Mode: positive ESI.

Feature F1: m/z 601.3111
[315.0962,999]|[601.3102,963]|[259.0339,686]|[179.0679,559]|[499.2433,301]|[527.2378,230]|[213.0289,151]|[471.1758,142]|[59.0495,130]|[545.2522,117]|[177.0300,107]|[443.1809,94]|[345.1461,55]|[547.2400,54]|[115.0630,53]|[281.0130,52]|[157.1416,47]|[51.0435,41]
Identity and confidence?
Likely formula C28H51O10P ([M+Na]+, ion C28H51NaO10P+). This scan alone may not settle the call. RT = 8.1 min.
Peaks: 59.0495 = C3H7O+; 179.0679 = C8H12NaO3+; 213.0289 = C7H11NaO4P+; 259.0339 = C8H13NaO6P+; 315.0962 = C12H21NaO6P+; 345.1461 = C16H26O6P+; 443.1809 = C19H33NaO8P+ (C9H18O2 lost); 471.1758 = C20H33NaO9P+ (C8H18O lost); 499.2433 = C23H41NaO8P+ (C5H10O2 lost); 527.2378 = C24H41NaO9P+ (C4H10O lost); 601.3102 = precursor

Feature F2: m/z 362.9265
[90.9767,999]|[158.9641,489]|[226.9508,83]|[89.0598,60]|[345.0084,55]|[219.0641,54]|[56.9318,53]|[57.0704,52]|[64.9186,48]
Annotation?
Likely salt cluster ion: C5H5O10Na6+. RT = 8.1 min

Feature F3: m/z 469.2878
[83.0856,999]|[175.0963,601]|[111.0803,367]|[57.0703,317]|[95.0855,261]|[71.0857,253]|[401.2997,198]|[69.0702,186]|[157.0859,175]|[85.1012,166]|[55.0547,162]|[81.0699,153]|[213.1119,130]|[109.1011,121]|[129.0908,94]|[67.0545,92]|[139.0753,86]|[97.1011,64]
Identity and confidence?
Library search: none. No formula scored well. Fragments with one fitting formula: 157.0859 C8H13O3+, 139.0753 C8H11O2+, 129.0908 C7H13O2+, 111.0803 C7H11O+, 109.1011 C8H13+, 97.1011 C7H13+, 95.0855 C7H11+, 85.1012 C6H13+, 83.0856 C6H11+, 81.0699 C6H9+, 71.0857 C5H11+, 69.0702 C5H9+, 67.0545 C5H7+, 57.0703 C4H9+, 55.0547 C4H7+. RT = 8.3 min

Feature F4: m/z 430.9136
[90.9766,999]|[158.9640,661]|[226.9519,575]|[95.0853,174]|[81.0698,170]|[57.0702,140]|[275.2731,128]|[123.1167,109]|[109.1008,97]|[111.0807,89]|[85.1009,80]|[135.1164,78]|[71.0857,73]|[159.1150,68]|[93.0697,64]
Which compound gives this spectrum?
Likely salt cluster ion: C6H6O12Na7+. RT = 8.1 min

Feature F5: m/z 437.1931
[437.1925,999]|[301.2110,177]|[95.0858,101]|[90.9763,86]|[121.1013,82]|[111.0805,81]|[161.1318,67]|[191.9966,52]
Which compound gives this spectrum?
Composition C24H30NaO6+; not identified further. Another ion of the same compound would help confirm this. RT = 8.2 min.
Peaks: 95.0858 = C7H11+; 111.0805 = C7H11O+; 121.1013 = C9H13+; 161.1318 = C12H17+; 437.1925 = precursor

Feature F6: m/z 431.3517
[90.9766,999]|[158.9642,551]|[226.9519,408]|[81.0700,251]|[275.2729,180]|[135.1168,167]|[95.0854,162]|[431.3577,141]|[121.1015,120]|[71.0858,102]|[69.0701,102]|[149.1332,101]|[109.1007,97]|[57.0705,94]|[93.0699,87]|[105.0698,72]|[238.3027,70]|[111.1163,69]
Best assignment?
Composition C28H47O3+; not identified further. This scan alone may not settle the call. Much of the strong signal is not assigned to this ion. RT = 8.1 min

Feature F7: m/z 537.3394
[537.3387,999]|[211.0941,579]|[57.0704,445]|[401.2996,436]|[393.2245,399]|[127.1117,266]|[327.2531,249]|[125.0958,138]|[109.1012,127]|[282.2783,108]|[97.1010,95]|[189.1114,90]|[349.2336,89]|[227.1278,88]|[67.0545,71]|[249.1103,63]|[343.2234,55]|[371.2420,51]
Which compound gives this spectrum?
Tentative composition C28H50NaO8+. RT = 8.3 min.
Peaks: 57.0704 = C4H9+; 67.0545 = C5H7+; 97.1010 = C7H13+; 109.1012 = C8H13+; 125.0958 = C8H13O+; 127.1117 = C8H15O+; 189.1114 = C9H17O4+; 211.0941 = C9H16NaO4+; 227.1278 = C12H19O4+; 249.1103 = C12H18NaO4+; 327.2531 = C19H35O4+; 343.2234 = C20H32NaO3+ (C8H18O5 lost); 349.2336 = C19H34NaO4+ (C9H16O4 lost); 371.2420 = C20H35O6+ (C8H15NaO2 lost); 393.2245 = C20H34NaO6+ (C8H16O2 lost); 537.3387 = precursor

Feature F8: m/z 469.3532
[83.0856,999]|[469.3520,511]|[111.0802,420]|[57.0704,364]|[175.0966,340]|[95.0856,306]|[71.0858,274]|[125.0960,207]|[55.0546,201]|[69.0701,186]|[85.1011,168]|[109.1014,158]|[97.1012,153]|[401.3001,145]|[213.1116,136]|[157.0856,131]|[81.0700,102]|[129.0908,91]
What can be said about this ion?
Tentative composition C27H49O6+. RT = 8.2 min.
Peaks: 55.0546 = C4H7+; 57.0704 = C4H9+; 69.0701 = C5H9+; 71.0858 = C5H11+; 81.0700 = C6H9+; 83.0856 = C6H11+; 85.1011 = C6H13+; 95.0856 = C7H11+; 97.1012 = C7H13+; 109.1014 = C8H13+; 111.0802 = C7H11O+; 125.0960 = C8H13O+; 129.0908 = C7H13O2+; 157.0856 = C8H13O3+; 175.0966 = C8H15O4+; 213.1116 = C11H17O4+; 469.3520 = precursor

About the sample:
Source given for the study: environmental samples
Acquired on: Q Exactive
Study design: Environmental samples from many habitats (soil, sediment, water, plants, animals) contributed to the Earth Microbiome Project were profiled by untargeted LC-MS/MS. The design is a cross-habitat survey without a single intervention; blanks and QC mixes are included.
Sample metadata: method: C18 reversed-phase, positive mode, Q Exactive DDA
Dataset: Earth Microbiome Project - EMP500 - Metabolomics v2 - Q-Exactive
